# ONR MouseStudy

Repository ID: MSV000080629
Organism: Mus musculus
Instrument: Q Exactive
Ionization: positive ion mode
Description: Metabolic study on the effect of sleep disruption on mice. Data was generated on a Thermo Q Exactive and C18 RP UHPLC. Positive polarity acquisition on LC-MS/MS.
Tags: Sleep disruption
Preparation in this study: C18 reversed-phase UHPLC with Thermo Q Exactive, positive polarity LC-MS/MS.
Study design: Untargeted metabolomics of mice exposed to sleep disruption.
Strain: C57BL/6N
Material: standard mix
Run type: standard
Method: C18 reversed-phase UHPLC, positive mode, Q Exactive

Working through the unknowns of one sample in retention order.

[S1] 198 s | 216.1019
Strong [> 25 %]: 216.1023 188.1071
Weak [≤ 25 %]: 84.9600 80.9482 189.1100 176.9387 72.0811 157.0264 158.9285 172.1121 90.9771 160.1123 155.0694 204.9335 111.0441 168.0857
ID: C13H14NO2+; most likely C13H13NO2 as [M+H]+. No structure assigned. (p = 0.77).
Peak formulas, by exact mass: 172.1121: C12H14N+; 188.1071: C12H14NO+; 216.1023: precursor

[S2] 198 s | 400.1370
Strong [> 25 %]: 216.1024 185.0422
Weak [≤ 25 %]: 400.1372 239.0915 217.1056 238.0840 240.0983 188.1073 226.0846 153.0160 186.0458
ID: C19H23NNaO7+; most likely C19H23NO7 as [M+Na]+. No structure assigned. (p = 0.85).
Peak formulas, by exact mass: 185.0422: C6H10NaO5+; 188.1073: C12H14NO+; 216.1024: C13H14NO2+; 226.0846: C12H13NNaO2+; 238.0840: C13H13NNaO2+; 239.0915: C12H15O5+; 240.0983: C13H15NNaO2+; 400.1372: precursor

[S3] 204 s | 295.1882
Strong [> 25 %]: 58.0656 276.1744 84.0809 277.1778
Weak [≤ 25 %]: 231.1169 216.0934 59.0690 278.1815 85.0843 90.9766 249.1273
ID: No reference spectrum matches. No confident formula. By mass alone: 84.0809 C5H10N+, 58.0656 C3H8N+. Often a marker: 84.0809 (lysine or pipecolate immonium); isomers are possible.

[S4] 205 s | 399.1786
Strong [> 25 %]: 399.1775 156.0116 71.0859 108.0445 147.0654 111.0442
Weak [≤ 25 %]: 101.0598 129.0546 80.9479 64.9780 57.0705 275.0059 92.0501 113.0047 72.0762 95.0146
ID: Best ion formula, uncertain: C21H28NaO6+. This scan alone may not settle the call.

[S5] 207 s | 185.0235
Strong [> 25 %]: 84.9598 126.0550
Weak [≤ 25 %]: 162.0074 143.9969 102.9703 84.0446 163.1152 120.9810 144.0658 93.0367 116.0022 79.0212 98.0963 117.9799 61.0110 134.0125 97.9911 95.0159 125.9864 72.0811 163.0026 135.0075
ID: Likely calcium adduct ion: CaC5H9N2O3+. (p = 0.68)

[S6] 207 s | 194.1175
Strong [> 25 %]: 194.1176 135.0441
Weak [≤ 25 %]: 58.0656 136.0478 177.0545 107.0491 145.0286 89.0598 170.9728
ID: Tentatively (4-carboxyphenyl)methyl-trimethylazanium, C[N+](C)(C)Cc1ccc(C(=O)O)cc1 (C11H16NO2, [M]+). (p = 0.56).
Chance of each structure for C11H16NO2 [M]+: 56% (4-carboxyphenyl)methyl-trimethylazanium, C[N+](C)(C)Cc1ccc(C(=O)O)cc1; 6% (3-carboxyphenyl)methyl-trimethylazanium, C[N+](C)(C)Cc1cccc(C(=O)O)c1; 38% other
Peak formulas, by exact mass: 58.0656: C3H8N+; 107.0491: C7H7O+; 135.0441: C8H7O2+; 194.1176: precursor

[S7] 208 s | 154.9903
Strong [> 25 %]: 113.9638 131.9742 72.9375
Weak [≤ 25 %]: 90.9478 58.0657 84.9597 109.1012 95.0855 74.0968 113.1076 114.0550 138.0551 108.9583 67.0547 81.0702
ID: Likely inorganic or metal-containing ion. (p = 0.80)

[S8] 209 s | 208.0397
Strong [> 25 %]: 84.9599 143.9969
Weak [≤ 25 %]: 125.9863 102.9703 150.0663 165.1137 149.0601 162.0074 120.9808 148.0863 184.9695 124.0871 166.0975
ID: Likely inorganic or metal-containing ion. (p = 0.80)
